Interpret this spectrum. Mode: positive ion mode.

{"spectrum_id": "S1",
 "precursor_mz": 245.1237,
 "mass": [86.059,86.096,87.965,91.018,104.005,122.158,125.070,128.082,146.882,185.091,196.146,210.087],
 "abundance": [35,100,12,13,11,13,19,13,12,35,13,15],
 "assignment": ["C4H8NO+","C5H12N+","","","","","C6H9N2O+","C5H10N3O+","","C8H13N2O3+ loss of CH4N2O","","C9H12N3O3+ loss of H2O + NH3"]}
Interpretation: Ion formula probably C9H17N4O4+. Estimated probability 0.80. Observed at 5.0 min. CE 35.

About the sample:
Organism: Homo sapiens
Mass spectrometer: Obitrap ID-X Tribrid
Material: tibial bone
Decomposition stage: Fresh
Clinical group: deceased body donor
Method: HILIC, positive ESI, metabolomics
Time: 2-10 days (fresh, pre-placement)
Dataset: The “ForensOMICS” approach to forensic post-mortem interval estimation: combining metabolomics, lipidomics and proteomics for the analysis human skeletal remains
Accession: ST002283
